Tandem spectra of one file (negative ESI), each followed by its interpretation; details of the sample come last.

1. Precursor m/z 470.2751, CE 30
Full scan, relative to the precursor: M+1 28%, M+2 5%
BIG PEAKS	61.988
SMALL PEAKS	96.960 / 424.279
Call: Best ion formula, uncertain: C24H40NO8-. A better scan would help confirm this. It comes off at 11.1 min.

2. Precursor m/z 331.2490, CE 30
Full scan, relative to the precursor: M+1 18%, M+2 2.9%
BIG PEAKS	331.249 [C18H35O5- precursor]
SMALL PEAKS	67.978 / 67.983 / 127.112 [C8H15O-] / 157.123 [C9H17O2-] / 165.991 / 171.103 [C9H15O3-] / 187.134 [C10H19O3-] / 201.112 [C10H17O4-] / 295.227 [C18H31O3-] / 301.034 / 311.223 / 313.238 [C18H33O4-] / 314.242 / 316.058 / 329.234
Call: C18H35O5-; most likely C18H36O5 as [M-H]-. No structure assigned. Likely class: Fatty Acyls. It comes off at 11.2 min.
Chance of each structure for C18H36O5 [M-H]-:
- Isophloionolic acid, O=C(O)CCCCCCCC(O)C(O)CCCCCCCCO: 0.30
- 9,10,11-trihydroxyoctadecanoic acid, CCCCCCCC(O)C(O)C(O)CCCCCCCC(=O)O: 0.19
- 9,10,13-trihydroxystearic acid, CCCCCC(O)CCC(O)C(O)CCCCCCCC(=O)O: 0.03
- other: 0.48

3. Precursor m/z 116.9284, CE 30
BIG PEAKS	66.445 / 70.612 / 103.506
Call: Likely inorganic or metal-containing ion. A better scan would help confirm this. It comes off at 11.1 min.

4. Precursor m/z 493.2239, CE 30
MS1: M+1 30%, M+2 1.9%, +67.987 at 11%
BIG PEAKS	96.960 [HO4S-] / 493.223 [C24H38NaO7S- precursor]
SMALL PEAKS	61.988 / 67.924 / 67.928 / 67.933 / 74.025 / 84.009 / 125.835 / 163.917 / 199.940 / 391.147 / 464.301
Call: Tentatively Ursodeoxycholic acid 3-sulfate, CC(CCC(=O)O)C1CCC2C3C(O)CC4CC(OS(=O)(=O)O)CCC4(C)C3CCC12C or a related isomer (C24H40O7S, [M+Na-2H]-). Likely class: Steroids and steroid derivatives. Another ion of the same compound would help confirm this. It comes off at 11.2 min.

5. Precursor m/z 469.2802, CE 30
BIG PEAKS	96.960 / 423.275 [C24H39O6-]
MID-SIZE PEAKS	424.278
SMALL PEAKS	341.249 / 359.259 / 361.275
Call: Best ion formula, uncertain: C25H41O8-. Likely class: Steroids and steroid derivatives. The spectrum may be mixed. It comes off at 11.1 min.

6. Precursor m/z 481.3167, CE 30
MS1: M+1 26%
BIG PEAKS	481.317 [C27H45O7- precursor]
SMALL PEAKS	52.056 / 57.034 [C3H5O-] / 73.029 [C3H5O2-] / 96.960 / 98.918 / 118.990 / 203.844 / 315.380 / 359.261 / 377.270 [C23H37O4-] / 463.307 [C27H43O6-]
Call: Best ion formula, uncertain: C27H45O7-. It comes off at 11.3 min.

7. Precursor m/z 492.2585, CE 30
BIG PEAKS	61.988 / 84.009 [C3H2NO2-] / 492.257 [C24H39NNaO8- precursor]
SMALL PEAKS	85.012 / 407.280 / 408.279
Call: Best ion formula, uncertain: C24H39NNaO8-. Another ion of the same compound would help confirm this. The spectrum may be mixed. It comes off at 11.1 min.

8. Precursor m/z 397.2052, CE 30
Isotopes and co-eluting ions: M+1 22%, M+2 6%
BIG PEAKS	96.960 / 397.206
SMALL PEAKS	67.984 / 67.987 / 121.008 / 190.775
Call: Candidate ion formulas, none certain: C21H33O5S- 0.74. If right, neutral C21H34O5S, [M-H]-. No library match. It comes off at 11.2 min.

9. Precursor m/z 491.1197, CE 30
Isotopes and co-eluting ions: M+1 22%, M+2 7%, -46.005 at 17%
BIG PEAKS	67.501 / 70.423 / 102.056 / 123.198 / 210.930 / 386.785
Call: Best ion formula, uncertain: C23H23O12-. A better scan would help confirm this. Much of the strong signal is not assigned to this ion. It comes off at 11.4 min.

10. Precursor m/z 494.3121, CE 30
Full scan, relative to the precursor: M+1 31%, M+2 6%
BIG PEAKS	494.311 [C27H44NO7- precursor]
MID-SIZE PEAKS	74.025 [C2H4NO2-] / 464.301 [C26H42NO6-]
SMALL PEAKS	54.926 / 55.037 / 67.889 / 84.009 [C3H2NO2-] / 96.960 / 104.035 [C3H6NO3-] / 113.066 / 165.214 / 168.814 / 216.825 / 400.284 [C25H38NO3-] / 402.299 / 414.302 [C26H40NO3-] / 432.310 / 465.302
Call: Likely Ser-CA, CC(CCC(=O)NC(CO)C(=O)O)C1CCC2C3C(O)CC4CC(O)CCC4(C)C3CC(O)C12C or a close isomer (C27H45NO7, [M-H]-). Likely class: Steroids and steroid derivatives. It comes off at 11.2 min.

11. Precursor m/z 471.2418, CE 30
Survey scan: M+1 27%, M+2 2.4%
BIG PEAKS	96.960 [HO4S-] / 471.242 [C24H39O7S- precursor]
SMALL PEAKS	61.988
Call: Tentatively Ursodeoxycholic acid 3-sulfate, CC(CCC(=O)O)C1CCC2C3C(O)CC4CC(OS(=O)(=O)O)CCC4(C)C3CCC12C or a related isomer (C24H40O7S, [M-H]-). Likely class: Steroids and steroid derivatives. It comes off at 11.2 min.
Chance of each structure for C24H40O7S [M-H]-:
- Ursodeoxycholic acid 3-sulfate, CC(CCC(=O)O)C1CCC2C3C(O)CC4CC(OS(=O)(=O)O)CCC4(C)C3CCC12C: 0.10
- 3-Ketopetromyzonol sulfate, CC(CCCOS(=O)(=O)O)C1CCC2C3C(O)CC4CC(=O)CCC4(C)C3CC(O)C12C: 0.09
- CC(CCCOS(=O)(=O)O)C1CCCC2C1C(O)CC1C2C(O)CC2CC(=O)CCC21C: 0.05
- deoxycholic acid 12-sulfate, CC(CCC(=O)O)C1CCC2C3CCC4CC(O)CCC4(C)C3CC(OS(=O)(=O)O)C12C: 0.05
- other: 0.71

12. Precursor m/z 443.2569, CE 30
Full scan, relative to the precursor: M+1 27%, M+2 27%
BIG PEAKS	407.280 [C24H39O5-] / 443.257 [C24H40ClO5- precursor]
SMALL PEAKS	115.004 / 281.208 / 407.333 / 408.284
Call: Best ion formula, uncertain: C24H40ClO5-. It comes off at 11.1 min.
Chance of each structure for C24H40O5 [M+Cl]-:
- cholic acid, CC(CCC(=O)O)C1CCC2C3C(O)CC4CC(O)CCC4(C)C3CC(O)C12C: 0.22
- Muricholic acid, CC(CCC(=O)O)C1CCC2C3C(O)C(O)C4CC(O)CCC4(C)C3CCC12C: 0.03
- other: 0.75

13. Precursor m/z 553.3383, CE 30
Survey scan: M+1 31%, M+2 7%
BIG PEAKS	553.338 [C30H49O9- precursor]
MID-SIZE PEAKS	391.285 [C24H39O4-]
SMALL PEAKS	59.014 [C2H3O2-] / 67.902 / 67.906 / 71.014 [C3H3O2-] / 73.029 [C3H5O2-] / 85.029 [C4H5O2-] / 89.024 [C3H5O3-] / 101.024 [C4H5O3-] / 113.024 [C5H5O3-] / 216.164 / 240.300 / 373.276 [C24H37O3-] / 392.287 / 409.294 / 535.328 [C30H47O8-]
Call: Tentatively CC(CCC(=O)O)C1CCC2C3CCC4CC(OC5OC(CO)C(O)C(O)C5O)CCC4(C)C3CC(O)C12C or a related isomer (C30H50O9, [M-H]-). Likely class: Steroids and steroid derivatives. It comes off at 11.3 min.
Chance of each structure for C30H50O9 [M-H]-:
- CC(CCC(=O)O)C1CCC2C3CCC4CC(OC5OC(CO)C(O)C(O)C5O)CCC4(C)C3CC(O)C12C: 0.13
- CC(CCC(=O)O)C1CCC2C3CC(OC4OC(CO)C(O)C(O)C4O)C4CC(O)CCC4(C)C3CCC12C: 0.13
- chenodeoxycholic acid-3-O-glucoside, CC(CCC(=O)O)C1CCC2C3C(O)CC4CC(OC5OC(CO)C(O)C(O)C5O)CCC4(C)C3CCC12C: 0.09
- other: 0.65

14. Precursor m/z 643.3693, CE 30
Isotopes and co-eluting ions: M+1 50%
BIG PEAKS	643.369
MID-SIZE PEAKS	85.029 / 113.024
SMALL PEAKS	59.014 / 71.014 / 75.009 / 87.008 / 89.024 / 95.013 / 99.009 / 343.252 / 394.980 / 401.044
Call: Candidate ion formulas, none certain: C33H55O12- 0.88. If right, neutral C33H56O12, [M-H]-. If C33H55O12-: main product ions: 113.024 C5H5O3-, 99.009 C4H3O3-, 95.013 C5H3O2-, 89.024 C3H5O3-, 87.008 C3H3O3-, 85.029 C4H5O2-, 75.009 C2H3O3-, 71.014 C3H3O2-, 59.014 C2H3O2-. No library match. It comes off at 11.1 min.

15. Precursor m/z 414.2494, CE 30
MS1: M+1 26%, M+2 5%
BIG PEAKS	61.988 / 84.009 [C3H2NO2-] / 120.012 / 329.233 [C18H33O5-]
SMALL PEAKS	95.109 / 198.226 / 229.145 [C12H21O4-] / 293.213 / 329.271 / 358.737 / 395.174 / 411.025
Call: Best ion formula, uncertain: C21H36NO7-. It comes off at 11.3 min.

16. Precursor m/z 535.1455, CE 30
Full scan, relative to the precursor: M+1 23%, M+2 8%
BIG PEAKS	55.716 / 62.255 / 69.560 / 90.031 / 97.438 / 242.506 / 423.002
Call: Best ion formula, uncertain: C25H27O13-. A better scan would help confirm this. Much of the strong signal is not assigned to this ion. It comes off at 11.2 min.

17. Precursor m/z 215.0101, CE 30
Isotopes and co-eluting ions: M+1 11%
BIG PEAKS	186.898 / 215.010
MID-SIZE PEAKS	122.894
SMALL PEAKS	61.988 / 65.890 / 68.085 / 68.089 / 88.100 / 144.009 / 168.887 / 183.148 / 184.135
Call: Likely inorganic or metal-containing ion. It comes off at 11.0 min.

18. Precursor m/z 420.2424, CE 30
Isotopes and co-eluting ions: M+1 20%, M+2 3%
BIG PEAKS	420.242 [C20H38NO6S- precursor]
SMALL PEAKS	61.988 / 68.089 / 74.024 [C2H4NO2-] / 79.957 / 80.965 [HO3S-] / 106.981 [C2H3O3S-] / 124.007 [C2H6NO3S-] / 290.143 [C13H24NO4S-] / 403.245
Call: A weak lead: FA 18:1;O2 amide of taurine, C20H39NO6S, [M-H]-. It comes off at 11.3 min.

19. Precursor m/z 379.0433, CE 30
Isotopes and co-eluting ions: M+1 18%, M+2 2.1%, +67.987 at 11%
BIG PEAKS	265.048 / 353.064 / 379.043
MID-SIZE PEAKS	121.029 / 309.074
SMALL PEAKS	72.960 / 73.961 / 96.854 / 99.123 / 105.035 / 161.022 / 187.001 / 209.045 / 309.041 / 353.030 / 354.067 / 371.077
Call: The ion is C18H12NaO8-. Another ion of the same compound would help confirm this. It comes off at 11.3 min.

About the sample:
Instrument: Thermo Scientific Q Exactive Plus
